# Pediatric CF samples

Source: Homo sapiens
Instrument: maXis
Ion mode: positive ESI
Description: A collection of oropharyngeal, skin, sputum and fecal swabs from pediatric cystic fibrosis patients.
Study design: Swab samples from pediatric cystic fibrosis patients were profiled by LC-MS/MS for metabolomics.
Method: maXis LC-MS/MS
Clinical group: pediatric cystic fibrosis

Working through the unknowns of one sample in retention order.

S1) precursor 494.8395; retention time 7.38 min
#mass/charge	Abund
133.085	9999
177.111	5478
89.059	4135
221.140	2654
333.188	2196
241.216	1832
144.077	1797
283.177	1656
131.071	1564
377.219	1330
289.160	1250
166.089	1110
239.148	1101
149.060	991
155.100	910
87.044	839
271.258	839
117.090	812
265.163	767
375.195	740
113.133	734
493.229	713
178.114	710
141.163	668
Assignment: Fragments with one fitting formula: 141.163 C10H21+, 113.133 C8H17+, 89.059 C4H9O2+, 87.044 C4H7O2+. Often a marker: 89.059 (polyethylene glycol unit); isomers are possible. No confident formula. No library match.

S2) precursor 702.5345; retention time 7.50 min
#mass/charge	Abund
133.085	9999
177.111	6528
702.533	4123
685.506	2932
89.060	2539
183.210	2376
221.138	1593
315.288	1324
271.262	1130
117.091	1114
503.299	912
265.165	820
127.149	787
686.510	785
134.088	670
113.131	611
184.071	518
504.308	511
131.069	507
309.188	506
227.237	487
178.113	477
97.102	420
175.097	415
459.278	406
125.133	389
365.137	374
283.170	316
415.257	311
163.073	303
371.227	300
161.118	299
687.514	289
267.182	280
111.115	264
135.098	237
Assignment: C35H76NO12+; most likely C35H72O12 as [M+NH4]+. No structure assigned. Likely class: Organooxygen compounds.
Possible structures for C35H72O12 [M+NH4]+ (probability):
- CCCCCCCCCCCCCOCCOCCOCCOCCOCCOCCOCCOCCOCCOCCOCCO 32%
- CC(C)CCCCCCCCCCOCCOCCOCCOCCOCCOCCOCCOCCOCCOCCOCCO 4%
- not listed 64%
Peak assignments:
- 89.060 C4H9O2+
- 97.102 C7H13+
- 113.131 C8H17+
- 117.091 C6H13O2+
- 131.069 C6H11O3+
- 133.085 C6H13O3+
- 175.097 C8H15O4+
- 177.111 C8H17O4+
- 183.210 C13H27+
- 221.138 C10H21O5+
- 227.237 C15H31O+
- 271.262 C17H35O2+
- 315.288 C19H39O3+
- 459.278 C20H43O11+
- 685.506 C35H73O12+ loss of NH3
- 702.533 C35H76NO12+ (precursor)

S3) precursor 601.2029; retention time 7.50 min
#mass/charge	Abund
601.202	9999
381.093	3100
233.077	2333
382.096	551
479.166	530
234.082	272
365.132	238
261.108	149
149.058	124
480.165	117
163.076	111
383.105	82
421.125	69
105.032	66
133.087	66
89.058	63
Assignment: Best ion formula, uncertain: C32H34NaO10+. A better scan would help confirm this.
Peak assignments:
- 233.077 C11H14NaO4+
- 261.108 C13H18NaO4+
- 365.132 C29H17+
- 381.093 C19H18NaO7+
- 601.202 C32H34NaO10+ (precursor)

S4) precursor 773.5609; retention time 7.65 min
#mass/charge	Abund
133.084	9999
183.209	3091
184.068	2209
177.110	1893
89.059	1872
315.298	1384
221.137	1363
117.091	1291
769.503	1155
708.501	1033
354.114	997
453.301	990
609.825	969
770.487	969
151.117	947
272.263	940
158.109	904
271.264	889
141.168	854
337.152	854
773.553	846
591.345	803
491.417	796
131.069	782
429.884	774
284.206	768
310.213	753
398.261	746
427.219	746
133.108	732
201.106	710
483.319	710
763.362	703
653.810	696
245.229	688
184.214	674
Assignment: Best ion formula, uncertain: C39H81O14+. A better scan would help confirm this. Some main peaks are unassigned, so the spectrum may be mixed.

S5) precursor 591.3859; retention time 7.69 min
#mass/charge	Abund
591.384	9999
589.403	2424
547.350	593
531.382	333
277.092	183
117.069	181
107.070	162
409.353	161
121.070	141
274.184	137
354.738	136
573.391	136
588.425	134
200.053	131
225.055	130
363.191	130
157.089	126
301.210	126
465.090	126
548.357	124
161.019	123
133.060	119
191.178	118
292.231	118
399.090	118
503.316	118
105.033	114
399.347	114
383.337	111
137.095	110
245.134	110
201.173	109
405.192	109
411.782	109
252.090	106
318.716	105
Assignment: Fragments with one fitting formula: 117.069 C9H9+, 107.070 C4H11O3+. No confident formula. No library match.

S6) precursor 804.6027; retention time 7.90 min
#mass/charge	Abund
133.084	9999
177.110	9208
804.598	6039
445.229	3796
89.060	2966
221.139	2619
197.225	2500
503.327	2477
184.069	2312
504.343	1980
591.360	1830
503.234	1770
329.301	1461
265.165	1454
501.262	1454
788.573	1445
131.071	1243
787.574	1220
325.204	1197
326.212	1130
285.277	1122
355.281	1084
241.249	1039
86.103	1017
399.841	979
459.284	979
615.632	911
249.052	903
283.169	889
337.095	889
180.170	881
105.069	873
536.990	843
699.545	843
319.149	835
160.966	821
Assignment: Mass differences fit NH3 to 787.574. Fragments with one fitting formula: 131.071 C6H11O3+, 105.069 C8H9+, 89.060 C4H9O2+. Often a marker: 89.060 (polyethylene glycol unit); isomers are possible. No confident formula. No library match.

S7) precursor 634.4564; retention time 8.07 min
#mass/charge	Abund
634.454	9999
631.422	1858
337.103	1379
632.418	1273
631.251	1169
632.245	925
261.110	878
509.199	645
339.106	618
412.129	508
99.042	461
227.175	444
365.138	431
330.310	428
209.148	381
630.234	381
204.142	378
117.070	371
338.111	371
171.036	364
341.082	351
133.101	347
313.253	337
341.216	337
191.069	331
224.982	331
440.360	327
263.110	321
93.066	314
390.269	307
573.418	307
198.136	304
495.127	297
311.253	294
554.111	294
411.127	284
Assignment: Fragments with one fitting formula: 133.101 C10H13+, 117.070 C9H9+. No confident formula. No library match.

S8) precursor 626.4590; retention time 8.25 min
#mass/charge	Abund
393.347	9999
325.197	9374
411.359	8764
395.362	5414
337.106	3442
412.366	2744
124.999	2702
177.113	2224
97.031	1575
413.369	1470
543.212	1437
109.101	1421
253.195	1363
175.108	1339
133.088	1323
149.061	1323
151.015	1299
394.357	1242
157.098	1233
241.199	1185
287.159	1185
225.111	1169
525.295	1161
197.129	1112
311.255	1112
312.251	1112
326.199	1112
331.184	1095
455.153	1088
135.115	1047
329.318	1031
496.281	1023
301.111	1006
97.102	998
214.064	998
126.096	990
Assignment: Best ion formula, uncertain: C35H64NO8+. A better scan would help confirm this.

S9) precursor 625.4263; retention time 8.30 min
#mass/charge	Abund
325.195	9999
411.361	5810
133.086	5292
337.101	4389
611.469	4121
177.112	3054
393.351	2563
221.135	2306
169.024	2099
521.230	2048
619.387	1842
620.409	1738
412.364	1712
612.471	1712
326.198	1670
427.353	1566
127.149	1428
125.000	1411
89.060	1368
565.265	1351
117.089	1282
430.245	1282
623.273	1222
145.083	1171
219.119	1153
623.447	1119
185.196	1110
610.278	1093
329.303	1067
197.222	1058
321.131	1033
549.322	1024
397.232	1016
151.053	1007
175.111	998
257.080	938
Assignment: Best ion formula, uncertain: C35H61O9+. A better scan would help confirm this.

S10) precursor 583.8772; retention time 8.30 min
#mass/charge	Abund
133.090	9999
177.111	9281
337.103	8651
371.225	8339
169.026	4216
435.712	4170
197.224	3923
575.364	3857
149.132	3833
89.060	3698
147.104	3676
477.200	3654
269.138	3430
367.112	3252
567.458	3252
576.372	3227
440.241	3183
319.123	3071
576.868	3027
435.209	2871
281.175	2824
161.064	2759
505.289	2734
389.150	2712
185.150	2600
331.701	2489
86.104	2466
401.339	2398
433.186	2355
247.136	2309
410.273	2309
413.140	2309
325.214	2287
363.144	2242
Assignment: Fragments with one fitting formula: 149.132 C11H17+, 89.060 C4H9O2+. Often a marker: 89.060 (polyethylene glycol unit); isomers are possible. No confident formula. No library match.

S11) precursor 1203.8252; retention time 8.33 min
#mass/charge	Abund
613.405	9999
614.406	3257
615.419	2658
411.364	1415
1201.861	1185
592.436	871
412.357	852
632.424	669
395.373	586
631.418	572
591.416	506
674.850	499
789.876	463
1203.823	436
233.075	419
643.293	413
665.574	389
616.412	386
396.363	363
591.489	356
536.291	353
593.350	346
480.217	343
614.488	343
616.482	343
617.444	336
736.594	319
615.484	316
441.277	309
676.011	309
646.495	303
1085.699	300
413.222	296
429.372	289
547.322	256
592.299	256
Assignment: Best ion formula, uncertain: C70H116NaO14+. Another ion of the same compound would help confirm this. Some main peaks are unassigned, so the spectrum may be mixed.

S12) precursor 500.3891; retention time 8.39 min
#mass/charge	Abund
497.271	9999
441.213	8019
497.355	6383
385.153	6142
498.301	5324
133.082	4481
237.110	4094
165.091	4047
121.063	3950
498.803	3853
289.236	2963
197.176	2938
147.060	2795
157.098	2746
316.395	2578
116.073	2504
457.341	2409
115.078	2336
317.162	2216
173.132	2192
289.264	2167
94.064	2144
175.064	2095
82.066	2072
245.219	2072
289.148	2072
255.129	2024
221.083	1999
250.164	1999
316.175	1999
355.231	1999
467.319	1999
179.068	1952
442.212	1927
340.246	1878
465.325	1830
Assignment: Fragments with one fitting formula: 173.132 C13H17+, 165.091 C10H13O2+. No confident formula. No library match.

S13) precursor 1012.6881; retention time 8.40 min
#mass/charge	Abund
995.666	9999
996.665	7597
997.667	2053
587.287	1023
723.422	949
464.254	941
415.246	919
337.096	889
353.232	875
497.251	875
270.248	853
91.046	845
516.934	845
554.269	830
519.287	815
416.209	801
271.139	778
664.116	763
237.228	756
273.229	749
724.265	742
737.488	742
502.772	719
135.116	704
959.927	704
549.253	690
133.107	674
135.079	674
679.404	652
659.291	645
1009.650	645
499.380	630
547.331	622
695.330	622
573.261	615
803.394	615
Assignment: Mass differences fit NH3 to 995.666. Fragments with one fitting formula: 135.116 C10H15+. No confident formula. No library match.

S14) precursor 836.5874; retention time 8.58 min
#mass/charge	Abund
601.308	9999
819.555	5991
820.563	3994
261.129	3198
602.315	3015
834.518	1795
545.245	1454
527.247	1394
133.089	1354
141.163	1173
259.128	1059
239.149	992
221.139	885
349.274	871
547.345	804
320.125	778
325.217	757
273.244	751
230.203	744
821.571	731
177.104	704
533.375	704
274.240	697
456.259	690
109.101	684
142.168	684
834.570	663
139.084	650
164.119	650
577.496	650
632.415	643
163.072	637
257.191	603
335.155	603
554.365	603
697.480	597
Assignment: Fragments with one fitting formula: 141.163 C10H21+, 109.101 C8H13+. No confident formula. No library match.

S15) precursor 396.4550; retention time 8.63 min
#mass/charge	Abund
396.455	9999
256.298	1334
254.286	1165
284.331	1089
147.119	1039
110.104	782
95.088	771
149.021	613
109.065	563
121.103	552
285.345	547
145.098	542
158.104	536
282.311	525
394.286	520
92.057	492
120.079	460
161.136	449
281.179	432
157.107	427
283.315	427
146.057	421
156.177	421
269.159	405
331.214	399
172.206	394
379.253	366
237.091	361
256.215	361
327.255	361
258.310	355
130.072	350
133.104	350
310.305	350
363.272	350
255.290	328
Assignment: Best ion formula, uncertain: C27H58N+.

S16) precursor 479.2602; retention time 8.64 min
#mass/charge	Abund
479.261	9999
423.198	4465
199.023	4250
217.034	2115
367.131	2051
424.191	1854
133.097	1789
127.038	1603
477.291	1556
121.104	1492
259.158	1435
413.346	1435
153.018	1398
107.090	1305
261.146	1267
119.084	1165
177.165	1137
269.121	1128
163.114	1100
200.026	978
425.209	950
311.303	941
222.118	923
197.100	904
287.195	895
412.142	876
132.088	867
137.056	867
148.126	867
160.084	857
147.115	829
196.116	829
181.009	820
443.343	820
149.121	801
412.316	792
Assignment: Best ion formula, uncertain: C24H40NaO8+.
